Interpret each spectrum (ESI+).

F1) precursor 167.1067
{79.054 Th / 7 = C6H7+; 81.070 Th / 12 = C6H9+; 84.960 Th / 100; 91.054 Th / 3; 93.070 Th / 14 = C7H9+; 95.086 Th / 6 = C7H11+; 97.065 Th / 3; 102.970 Th / 23; 105.070 Th / 4; 107.086 Th / 55 = C8H11+; 109.065 Th / 45 = C7H9O+; 120.981 Th / 12; 121.101 Th / 37 = C9H13+; 123.117 Th / 4 = C9H15+; 125.096 Th / 4; 125.986 Th / 4; 131.086 Th / 9 = C10H11+; 139.112 Th / 10 = C9H15O+; 143.997 Th / 6; 149.096 Th / 49 = C10H13O+; 167.107 Th / 51 = C10H15O2+ precursor}
Which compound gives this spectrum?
Ion formula C10H15O2+; adduct and structure open. Estimated probability 1.00. Eluted at 464 s.

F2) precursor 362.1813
{83.049 Th / 3; 111.044 Th / 7 = C6H7O2+; 129.055 Th / 2; 155.070 Th / 50 = C8H11O3+; 173.081 Th / 38 = C8H13O4+; 199.096 Th / 2; 217.107 Th / 23 = C10H17O5+; 345.155 Th / 100 = C16H25O8+}
Best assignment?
Tentatively 1,4,11,14-tetraoxacycloicosane-5,10,15,20-tetrone, O=C1CCCCC(=O)OCCOC(=O)CCCCC(=O)OCCO1 (C16H24O8, [M+NH4]+). Estimated probability 0.54. Eluted at 465 s.
Possible structures for C16H24O8 [M+NH4]+ (probability): 1,4,11,14-tetraoxacycloicosane-5,10,15,20-tetrone, O=C1CCCCC(=O)OCCOC(=O)CCCCC(=O)OCCO1 54%; 1,6,11,16-tetraoxacycloicosane-2,5,12,15-tetrone, O=C1CCC(=O)OCCCCOC(=O)CCC(=O)OCCCCO1 3%; something else 43%

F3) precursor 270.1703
{95.085 Th / 5 = C7H11+; 99.044 Th / 6 = C5H7O2+; 103.075 Th / 8 = C5H11O2+; 105.033 Th / 21 = C7H5O+; 107.086 Th / 7 = C8H11+; 109.065 Th / 6 = C7H9O+; 109.101 Th / 6 = C8H13+; 121.101 Th / 6 = C9H13+; 125.096 Th / 4 = C8H13O+; 126.091 Th / 27; 126.099 Th / 5; 133.101 Th / 6 = C10H13+; 135.081 Th / 5 = C9H11O+; 137.060 Th / 7 = C8H9O2+; 137.096 Th / 8 = C9H13O+; 139.075 Th / 5 = C8H11O2+; 147.117 Th / 6 = C11H15+; 149.060 Th / 100; 151.076 Th / 6 = C9H11O2+; 159.117 Th / 6 = C12H15+; 163.075 Th / 4; 167.107 Th / 6 = C10H15O2+; 170.118 Th / 89 = C9H16NO2+; 177.127 Th / 5 = C12H17O+; 189.128 Th / 7 = C13H17O+; 193.123 Th / 6 = C12H17O2+; 207.138 Th / 9 = C13H19O2+; 208.141 Th / 30; 217.123 Th / 8 = C14H17O2+; 217.158 Th / 7; 234.122 Th / 5; 235.133 Th / 17 = C14H19O3+; 235.169 Th / 20; 252.133 Th / 8; 252.166 Th / 19; 253.143 Th / 19 = C14H21O4+}
What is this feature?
Ion formula C14H24NO4+; adduct and structure open. Estimated probability 0.93. Eluted at 455 s.

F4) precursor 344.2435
{84.081 Th / 100 = C5H10N+; 85.065 Th / 4 = C5H9O+; 102.091 Th / 4 = C5H12NO+; 111.044 Th / 4 = C6H7O2+; 121.065 Th / 3; 122.073 Th / 2; 143.070 Th / 3; 149.060 Th / 5 = C9H9O2+; 150.068 Th / 20 = C9H10O2+•; 167.070 Th / 3; 182.094 Th / 6; 184.133 Th / 8 = C10H18NO2+; 194.117 Th / 3; 212.128 Th / 39 = C11H18NO3+; 226.144 Th / 19 = C12H20NO3+; 244.155 Th / 66 = C12H22NO4+; 276.972 Th / 11; 327.009 Th / 2}
What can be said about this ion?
Ion formula probably C18H34NO5+. A better scan would help confirm this. Estimated probability 0.61. Eluted at 464 s.

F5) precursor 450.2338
{83.049 Th / 6 = C5H7O+; 111.044 Th / 13 = C6H7O2+; 127.075 Th / 4; 129.054 Th / 3; 155.070 Th / 100 = C8H11O3+; 173.081 Th / 22 = C8H13O4+; 199.096 Th / 2; 217.107 Th / 16 = C10H17O5+; 261.133 Th / 2; 389.180 Th / 9 = C18H29O9+; 433.207 Th / 66 = C20H33O10+}
What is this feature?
[M+NH4]+ of C20H32O10, probably 1,4,7,14,17,20-hexaoxacyclohexacosane-8,13,21,26-tetrone, O=C1CCCCC(=O)OCCOCCOC(=O)CCCCC(=O)OCCOCCO1. Class: Carboxylic acids and derivatives. Estimated probability 0.73. Eluted at 456 s.
Possible structures for C20H32O10 [M+NH4]+ (probability): 1,4,7,14,17,20-hexaoxacyclohexacosane-8,13,21,26-tetrone, O=C1CCCCC(=O)OCCOCCOC(=O)CCCCC(=O)OCCOCCO1 73%; something else 27%

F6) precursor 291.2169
{79.055 Th / 10 = C6H7+; 81.070 Th / 34 = C6H9+; 83.086 Th / 11 = C6H11+; 87.044 Th / 15 = C4H7O2+; 93.070 Th / 11 = C7H9+; 95.085 Th / 8 = C7H11+; 97.065 Th / 21 = C6H9O+; 97.101 Th / 18 = C7H13+; 98.984 Th / 8; 99.044 Th / 12 = C5H7O2+; 99.080 Th / 56 = C6H11O+; 101.096 Th / 12 = C6H13O+; 107.086 Th / 13 = C8H11+; 115.075 Th / 63 = C6H11O2+; 117.091 Th / 16 = C6H13O2+; 125.096 Th / 30 = C8H13O+; 131.086 Th / 11 = C10H11+; 133.101 Th / 8 = C10H13+; 135.081 Th / 9 = C9H11O+; 143.107 Th / 11 = C8H15O2+; 144.110 Th / 8; 145.101 Th / 8 = C11H13+; 157.102 Th / 11 = C12H13+; 157.123 Th / 100 = C9H17O2+; 159.117 Th / 8 = C12H15+; 173.132 Th / 10 = C13H17+; 178.131 Th / 8; 182.090 Th / 15; 203.127 Th / 15 = C10H19O4+; 210.085 Th / 13; 213.128 Th / 9; 215.128 Th / 12; 229.144 Th / 80 = C12H21O4+; 259.154 Th / 45; 273.150 Th / 23; 273.185 Th / 18}
Which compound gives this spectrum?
C15H31O5+; most likely C15H30O5 as [M+H]+. No structure assigned. A better scan would help confirm this. Estimated probability 0.77. Eluted at 454 s.

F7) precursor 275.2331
{97.065 Th / 3; 135.117 Th / 9 = C10H15+; 152.144 Th / 4; 153.127 Th / 7; 163.112 Th / 3; 170.154 Th / 3; 180.138 Th / 6 = C11H18NO+; 198.149 Th / 100 = C11H20NO2+; 230.175 Th / 27 = C12H24NO3+; 231.159 Th / 11}
Annotation?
Ion formula probably C14H31N2O3+. Estimated probability 0.67. Eluted at 453 s.

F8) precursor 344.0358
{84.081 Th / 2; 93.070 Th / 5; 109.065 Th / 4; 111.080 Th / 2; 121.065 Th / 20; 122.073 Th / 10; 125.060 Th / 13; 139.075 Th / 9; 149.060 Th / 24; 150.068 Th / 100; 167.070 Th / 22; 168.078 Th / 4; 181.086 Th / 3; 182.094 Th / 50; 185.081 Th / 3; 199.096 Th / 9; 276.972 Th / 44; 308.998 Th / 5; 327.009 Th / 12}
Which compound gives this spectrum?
Tentative formulas, best first: C14H15ClNO5S+ 0.38. Losses from the precursor: NH3 to 327.009. Low-mass fragments fit 125.060 C7H9O2+, 121.065 C8H9O+, 93.070 C7H9+. Eluted at 465 s.

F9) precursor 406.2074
{83.049 Th / 6 = C5H7O+; 83.086 Th / 2; 101.060 Th / 2; 111.044 Th / 14 = C6H7O2+; 127.075 Th / 4; 129.054 Th / 2; 155.070 Th / 100 = C8H11O3+; 173.081 Th / 34 = C8H13O4+; 199.096 Th / 2; 217.107 Th / 20 = C10H17O5+; 261.133 Th / 5 = C12H21O6+; 345.154 Th / 7 = C16H25O8+; 389.180 Th / 93 = C18H29O9+}
Annotation?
Tentatively 1,4,7,14,17-pentaoxacyclotricosane-8,13,18,23-tetrone, O=C1CCCCC(=O)OCCOC(=O)CCCCC(=O)OCCOCCO1 (C18H28O9, [M+NH4]+). Estimated probability 0.64. Eluted at 457 s.
Possible structures for C18H28O9 [M+NH4]+ (probability): 1,4,7,14,17-pentaoxacyclotricosane-8,13,18,23-tetrone, O=C1CCCCC(=O)OCCOC(=O)CCCCC(=O)OCCOCCO1 64%; something else 36%

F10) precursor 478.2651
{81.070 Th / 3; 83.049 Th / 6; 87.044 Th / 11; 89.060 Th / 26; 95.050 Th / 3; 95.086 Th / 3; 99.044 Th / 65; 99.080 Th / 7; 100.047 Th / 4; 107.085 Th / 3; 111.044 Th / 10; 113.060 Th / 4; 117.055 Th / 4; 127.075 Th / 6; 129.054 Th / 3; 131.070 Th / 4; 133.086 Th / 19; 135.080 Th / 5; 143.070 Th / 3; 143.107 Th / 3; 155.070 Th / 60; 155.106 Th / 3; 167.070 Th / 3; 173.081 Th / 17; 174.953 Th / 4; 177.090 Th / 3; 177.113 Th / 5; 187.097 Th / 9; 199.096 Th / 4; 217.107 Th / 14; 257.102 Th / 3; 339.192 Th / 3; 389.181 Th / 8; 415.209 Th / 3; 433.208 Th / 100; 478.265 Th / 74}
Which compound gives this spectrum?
Tentative formulas, best first: C22H40NO10+ 0.88. Under C22H40NO10+: main product ions: 433.208 C20H33O10+, 389.181 C18H29O9+, 217.107 C10H17O5+, 187.097 C9H15O4+, 177.113 C8H17O4+, 173.081 C8H13O4+, 155.070 C8H11O3+, 135.080 C9H11O+, 133.086 C6H13O3+, 131.070 C6H11O3+, 127.075 C7H11O2+, 111.044 C6H7O2+, 99.080 C6H11O+, 99.044 C5H7O2+, 89.060 C4H9O2+, 87.044 C4H7O2+, 83.049 C5H7O+. Losses from the precursor: C2H7N to 433.208. Eluted at 457 s.

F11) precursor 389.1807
{83.049 Th / 9 = C5H7O+; 83.086 Th / 2; 101.060 Th / 3; 111.044 Th / 15 = C6H7O2+; 113.060 Th / 2; 127.075 Th / 6 = C7H11O2+; 129.055 Th / 5 = C6H9O3+; 155.070 Th / 100 = C8H11O3+; 173.081 Th / 32 = C8H13O4+; 199.097 Th / 3; 217.107 Th / 18 = C10H17O5+; 261.134 Th / 4; 345.156 Th / 5 = C16H25O8+; 389.182 Th / 39 = C18H29O9+ precursor}
Which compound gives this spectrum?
Tentatively 1,4,7,14,17-pentaoxacyclotricosane-8,13,18,23-tetrone, O=C1CCCCC(=O)OCCOC(=O)CCCCC(=O)OCCOCCO1 (C18H28O9, [M+H]+). Estimated probability 0.64. Eluted at 460 s.
Possible structures for C18H28O9 [M+H]+ (probability): 1,4,7,14,17-pentaoxacyclotricosane-8,13,18,23-tetrone, O=C1CCCCC(=O)OCCOC(=O)CCCCC(=O)OCCOCCO1 64%; something else 36%

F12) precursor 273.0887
{81.070 Th / 3; 95.049 Th / 3; 98.984 Th / 5 = H4O4P+; 99.081 Th / 22 = C6H11O+; 107.049 Th / 3; 115.054 Th / 4; 117.070 Th / 9 = C9H9+; 155.070 Th / 2; 175.016 Th / 97 = C6H8O4P+; 187.016 Th / 54 = C7H8O4P+; 197.036 Th / 3; 205.026 Th / 5 = C7H10O5P+; 215.047 Th / 100 = C9H12O4P+; 228.196 Th / 3; 229.180 Th / 4; 273.088 Th / 6 = C12H18O5P+ precursor}
Annotation?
Ion formula probably C12H18O5P+. Estimated probability 0.78. Eluted at 463 s.

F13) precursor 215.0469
{81.070 Th / 7 = C6H9+; 83.086 Th / 4; 85.065 Th / 3; 91.054 Th / 8 = C7H7+; 93.070 Th / 17 = C7H9+; 95.049 Th / 7 = C6H7O+; 95.086 Th / 12 = C7H11+; 96.089 Th / 4; 97.065 Th / 4; 97.101 Th / 4; 98.984 Th / 9 = H4O4P+; 107.049 Th / 9 = C7H7O+; 107.086 Th / 9 = C8H11+; 109.065 Th / 3; 109.101 Th / 5; 111.044 Th / 5; 115.054 Th / 16 = C9H7+; 115.076 Th / 5; 117.070 Th / 17 = C9H9+; 119.086 Th / 3; 123.080 Th / 3; 123.117 Th / 5; 125.096 Th / 7; 133.101 Th / 10; 137.096 Th / 4; 162.136 Th / 4; 170.154 Th / 5; 173.079 Th / 7; 175.016 Th / 100 = C6H8O4P+; 187.016 Th / 89 = C7H8O4P+; 197.037 Th / 4; 198.050 Th / 11; 198.150 Th / 4; 201.074 Th / 4; 205.027 Th / 14; 215.047 Th / 64 = C9H12O4P+ precursor}
What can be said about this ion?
C9H12O4P+; most likely C9H11O4P as [M+H]+. No structure assigned. Estimated probability 0.90. Eluted at 451 s.

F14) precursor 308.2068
{83.049 Th / 3; 89.060 Th / 31 = C4H9O2+; 101.060 Th / 9 = C5H9O2+; 101.096 Th / 5 = C6H13O+; 107.070 Th / 15 = C4H11O3+; 111.044 Th / 14 = C6H7O2+; 129.055 Th / 7 = C6H9O3+; 145.122 Th / 21 = C8H17O2+; 155.070 Th / 24 = C8H11O3+; 157.086 Th / 4 = C8H13O3+; 163.133 Th / 60 = C8H19O3+; 173.081 Th / 100; 217.107 Th / 10; 255.159 Th / 8 = C14H23O4+; 273.170 Th / 7 = C14H25O5+; 291.182 Th / 4}
Identity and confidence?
Ion formula C14H30NO6+; adduct and structure open. Estimated probability 1.00. Eluted at 460 s.

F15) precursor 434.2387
{81.070 Th / 4; 83.050 Th / 9 = C5H7O+; 87.044 Th / 5 = C4H7O2+; 89.060 Th / 12 = C4H9O2+; 95.086 Th / 3; 99.044 Th / 26 = C5H7O2+; 99.081 Th / 4; 105.070 Th / 4; 109.065 Th / 3; 111.044 Th / 23 = C6H7O2+; 111.081 Th / 3; 112.048 Th / 3; 113.060 Th / 4; 123.080 Th / 7 = C8H11O+; 125.060 Th / 7 = C7H9O2+; 127.075 Th / 5 = C7H11O2+; 129.055 Th / 6 = C6H9O3+; 133.086 Th / 6 = C6H13O3+; 141.091 Th / 3; 143.071 Th / 4 = C7H11O3+; 151.076 Th / 44 = C9H11O2+; 155.070 Th / 100 = C8H11O3+; 156.074 Th / 33; 161.081 Th / 5 = C7H13O4+; 169.086 Th / 28 = C9H13O3+; 173.081 Th / 27 = C8H13O4+; 174.085 Th / 6; 187.096 Th / 12 = C9H15O4+; 195.102 Th / 4 = C11H15O3+; 217.107 Th / 27 = C10H17O5+; 218.111 Th / 5; 249.133 Th / 9 = C11H21O6+; 261.133 Th / 3; 345.155 Th / 5 = C16H25O8+; 389.181 Th / 84 = C18H29O9+; 390.184 Th / 7}
What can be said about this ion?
Ion formula probably C20H36NO9+. Estimated probability 0.55. Eluted at 458 s.

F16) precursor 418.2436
{79.055 Th / 4 = C6H7+; 83.049 Th / 3; 86.060 Th / 5; 87.044 Th / 4 = C4H7O2+; 89.060 Th / 3; 97.101 Th / 7 = C7H13+; 107.086 Th / 17 = C8H11+; 111.044 Th / 15 = C6H7O2+; 115.075 Th / 8 = C6H11O2+; 124.112 Th / 7; 125.096 Th / 15 = C8H13O+; 128.071 Th / 6; 129.055 Th / 6 = C6H9O3+; 135.080 Th / 15 = C9H11O+; 142.123 Th / 8; 143.070 Th / 8 = C7H11O3+; 149.071 Th / 51; 149.096 Th / 4 = C10H13O+; 152.107 Th / 8 = C9H14NO+; 153.091 Th / 12 = C9H13O2+; 155.070 Th / 20 = C8H11O3+; 161.081 Th / 8 = C7H13O4+; 167.107 Th / 4 = C10H15O2+; 170.118 Th / 100 = C9H16NO2+; 181.097 Th / 44; 187.097 Th / 40 = C9H15O4+; 195.113 Th / 23; 197.117 Th / 5; 214.144 Th / 44 = C11H20NO3+; 217.107 Th / 5 = C10H17O5+; 250.180 Th / 13 = C15H24NO2+; 259.154 Th / 7 = C13H23O5+; 268.191 Th / 5 = C15H26NO3+; 276.180 Th / 5 = C13H26NO5+; 386.218 Th / 9 = C19H32NO7+; 401.182 Th / 13}
What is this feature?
Ion formula probably C20H36NO8+. The call may need more than this one scan. Estimated probability 0.69. Eluted at 462 s.

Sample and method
Source given for the study: environmental samples
Instrument: Q Exactive
Study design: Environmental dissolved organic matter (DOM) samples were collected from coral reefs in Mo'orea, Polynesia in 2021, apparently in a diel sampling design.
Setting: coral reef
Material: reef water dissolved organic matter
Title: Moorea2021 Diel PearlJam Recharge
Keywords: Coral reefs, DOM
MassIVE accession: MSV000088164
